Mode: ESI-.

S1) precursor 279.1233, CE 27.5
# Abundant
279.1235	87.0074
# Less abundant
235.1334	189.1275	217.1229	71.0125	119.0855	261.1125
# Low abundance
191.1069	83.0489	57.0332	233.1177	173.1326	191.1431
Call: Composition C15H19O5-; not identified further.

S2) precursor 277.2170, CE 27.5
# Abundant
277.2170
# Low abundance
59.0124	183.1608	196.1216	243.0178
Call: Composition C18H29O2-; not identified further.

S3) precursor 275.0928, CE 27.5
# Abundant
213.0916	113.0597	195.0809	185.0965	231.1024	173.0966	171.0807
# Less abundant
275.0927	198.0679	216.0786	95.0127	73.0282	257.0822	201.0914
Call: C15H15O5-; most likely C15H16O5 as [M-H]-. No structure assigned.

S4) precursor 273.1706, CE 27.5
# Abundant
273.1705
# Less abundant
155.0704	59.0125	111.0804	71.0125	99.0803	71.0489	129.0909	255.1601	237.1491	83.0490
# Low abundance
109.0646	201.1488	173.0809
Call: Losses from the precursor: H2O to 255.1601, 2 H2O to 237.1491. Formula: undetermined. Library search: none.

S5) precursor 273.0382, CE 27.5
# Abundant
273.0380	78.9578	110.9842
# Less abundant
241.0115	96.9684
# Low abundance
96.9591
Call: C7H14O9P-; most likely C7H15O9P as [M-H]-. No structure assigned.

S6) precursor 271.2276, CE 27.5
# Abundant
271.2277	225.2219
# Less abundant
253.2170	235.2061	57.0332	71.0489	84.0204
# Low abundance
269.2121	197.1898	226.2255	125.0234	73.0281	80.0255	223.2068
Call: Losses from the precursor: H2O to 253.2170, 2 H2O to 235.2061, CH2O2 to 225.2219. Formula: undetermined. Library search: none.

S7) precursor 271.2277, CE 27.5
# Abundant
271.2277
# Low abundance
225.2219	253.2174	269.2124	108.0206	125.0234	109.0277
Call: Composition C16H31O3-; not identified further.

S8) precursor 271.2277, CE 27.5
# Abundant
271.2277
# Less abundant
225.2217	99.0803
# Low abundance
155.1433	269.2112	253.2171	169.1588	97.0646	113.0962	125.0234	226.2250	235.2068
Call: Losses from the precursor: H2O to 253.2171, CH2O2 to 225.2217. Formula: undetermined. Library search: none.

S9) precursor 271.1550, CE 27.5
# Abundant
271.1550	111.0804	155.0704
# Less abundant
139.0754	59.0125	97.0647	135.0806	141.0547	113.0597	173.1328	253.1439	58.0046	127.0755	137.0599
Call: Best ion formula, uncertain: C14H23O5-. The call may need more than this one scan.

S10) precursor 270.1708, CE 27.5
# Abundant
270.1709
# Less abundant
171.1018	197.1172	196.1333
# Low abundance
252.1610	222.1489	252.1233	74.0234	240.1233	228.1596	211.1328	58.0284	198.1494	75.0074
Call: Losses from the precursor: H2O to 252.1610, C2H2O to 228.1596. Formula: undetermined. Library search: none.

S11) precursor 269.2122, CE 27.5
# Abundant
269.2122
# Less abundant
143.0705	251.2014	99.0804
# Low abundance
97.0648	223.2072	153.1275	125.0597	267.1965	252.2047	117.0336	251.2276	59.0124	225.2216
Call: Losses from the precursor: H2O to 251.2014, CH2O2 to 223.2072. Formula: undetermined. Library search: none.

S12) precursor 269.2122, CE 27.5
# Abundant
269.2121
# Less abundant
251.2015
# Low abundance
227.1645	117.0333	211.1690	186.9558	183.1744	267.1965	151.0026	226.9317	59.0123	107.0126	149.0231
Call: Composition C16H29O3-; not identified further.

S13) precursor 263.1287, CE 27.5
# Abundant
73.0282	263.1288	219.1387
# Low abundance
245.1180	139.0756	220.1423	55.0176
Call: Composition C15H19O4-; not identified further.

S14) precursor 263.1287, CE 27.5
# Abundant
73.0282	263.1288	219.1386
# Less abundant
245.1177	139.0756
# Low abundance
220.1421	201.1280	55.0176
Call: Composition C15H19O4-; not identified further.

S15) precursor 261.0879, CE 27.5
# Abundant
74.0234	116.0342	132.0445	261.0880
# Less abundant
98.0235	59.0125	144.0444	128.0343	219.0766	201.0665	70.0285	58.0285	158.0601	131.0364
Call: Best ion formula, uncertain: C13H13N2O4-. The call may need more than this one scan.

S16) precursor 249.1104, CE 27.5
# Abundant
249.1108 [C10H13N6O2- precursor]	231.0998 [C10H11N6O- loss of H2O]
# Less abundant
84.0203	221.1158 [C9H13N6O- loss of CO]	80.0254 [C3H2N3- loss of C7H11N3O2]	153.1276	219.1002 [C9H11N6O- loss of CH2O]
# Low abundance
163.1116 [C9H13N3-•]	179.1071 [C9H13N3O-•]	141.0913	247.0949	71.0488	203.1044	232.1029
Call: Best ion formula, uncertain: C10H13N6O2-.

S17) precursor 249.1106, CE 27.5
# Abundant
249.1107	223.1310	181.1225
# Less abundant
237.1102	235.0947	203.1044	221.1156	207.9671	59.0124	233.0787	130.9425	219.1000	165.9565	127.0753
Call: Losses from the precursor: CO to 221.1156, CH2O to 219.1000. Formula: undetermined. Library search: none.

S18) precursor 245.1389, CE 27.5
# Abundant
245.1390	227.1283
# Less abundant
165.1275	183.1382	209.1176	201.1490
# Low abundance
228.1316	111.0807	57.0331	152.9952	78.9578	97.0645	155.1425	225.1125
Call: Losses from the precursor: H2O to 227.1283, 2 H2O to 209.1176, CO2 to 201.1490. Formula: undetermined. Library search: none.

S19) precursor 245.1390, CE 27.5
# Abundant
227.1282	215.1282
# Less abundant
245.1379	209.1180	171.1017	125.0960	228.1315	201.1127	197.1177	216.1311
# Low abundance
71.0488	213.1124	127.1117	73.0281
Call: Losses from the precursor: H2O to 227.1282, CH2O to 215.1282, 2 H2O to 209.1180. Formula: undetermined. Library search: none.

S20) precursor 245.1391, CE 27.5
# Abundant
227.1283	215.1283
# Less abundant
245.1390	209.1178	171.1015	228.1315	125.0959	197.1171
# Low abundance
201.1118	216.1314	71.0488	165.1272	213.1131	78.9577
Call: Composition C12H21O5-; not identified further.

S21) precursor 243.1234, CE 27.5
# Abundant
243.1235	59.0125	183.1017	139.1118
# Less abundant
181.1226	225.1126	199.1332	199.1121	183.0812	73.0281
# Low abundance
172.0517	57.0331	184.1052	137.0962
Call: Losses from the precursor: H2O to 225.1126, CO2 to 199.1332, C2H4O2 to 183.1017. Low-mass fragments fit 172.0517 C9H6N3O-. Formula: undetermined. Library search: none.

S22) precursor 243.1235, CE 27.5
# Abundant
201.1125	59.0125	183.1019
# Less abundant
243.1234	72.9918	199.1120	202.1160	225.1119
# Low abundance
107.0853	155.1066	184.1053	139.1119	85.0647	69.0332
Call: Losses from the precursor: C2H2O to 201.1125, C2H4O2 to 183.1019. Formula: undetermined. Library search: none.

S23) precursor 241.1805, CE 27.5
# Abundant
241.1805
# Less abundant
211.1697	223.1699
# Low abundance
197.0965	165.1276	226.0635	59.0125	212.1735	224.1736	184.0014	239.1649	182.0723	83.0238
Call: Losses from the precursor: H2O to 223.1699, CH2O to 211.1697. Formula: undetermined. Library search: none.

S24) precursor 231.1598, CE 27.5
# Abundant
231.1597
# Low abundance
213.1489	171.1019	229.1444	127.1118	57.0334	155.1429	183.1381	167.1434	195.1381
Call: Losses from the precursor: H2O to 213.1489, 2 H2O to 195.1381, CH2O2 + H2O to 167.1434. Formula: undetermined. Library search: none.

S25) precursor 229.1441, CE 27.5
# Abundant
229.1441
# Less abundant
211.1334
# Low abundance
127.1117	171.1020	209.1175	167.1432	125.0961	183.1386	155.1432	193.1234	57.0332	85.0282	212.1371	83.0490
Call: Losses from the precursor: H2O to 211.1334, 2 H2O to 193.1234, CH2O2 to 183.1386, C2H2O3 to 155.1432. Formula: undetermined. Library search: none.

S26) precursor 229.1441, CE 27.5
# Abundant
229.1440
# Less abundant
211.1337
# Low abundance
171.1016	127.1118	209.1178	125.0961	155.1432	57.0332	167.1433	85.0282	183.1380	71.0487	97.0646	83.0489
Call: Losses from the precursor: H2O to 211.1337, CH2O2 to 183.1380, C2H2O3 to 155.1432. Formula: undetermined. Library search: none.

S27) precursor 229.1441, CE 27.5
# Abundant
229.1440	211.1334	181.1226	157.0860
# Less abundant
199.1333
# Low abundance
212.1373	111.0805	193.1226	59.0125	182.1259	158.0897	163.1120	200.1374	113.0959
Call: Losses from the precursor: H2O to 211.1334, CH2O to 199.1333. Formula: undetermined. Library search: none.

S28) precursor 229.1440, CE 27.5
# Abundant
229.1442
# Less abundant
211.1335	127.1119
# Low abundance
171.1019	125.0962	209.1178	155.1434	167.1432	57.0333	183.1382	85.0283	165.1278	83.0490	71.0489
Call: Losses from the precursor: H2O to 211.1335, CH2O2 to 183.1382, CH2O2 + H2O to 165.1278, C2H2O3 to 155.1434. Formula: undetermined. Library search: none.

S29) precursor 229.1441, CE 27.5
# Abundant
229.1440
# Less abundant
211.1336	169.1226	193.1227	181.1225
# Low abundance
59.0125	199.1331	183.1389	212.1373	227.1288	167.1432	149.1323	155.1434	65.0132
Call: Losses from the precursor: H2O to 211.1336, CH2O to 199.1331, 2 H2O to 193.1227, C2H4O2 to 169.1226. Formula: undetermined. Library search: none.

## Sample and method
Source given for the study: Taraxacum mongolicum
Acquired on: Q Exactive
Dataset: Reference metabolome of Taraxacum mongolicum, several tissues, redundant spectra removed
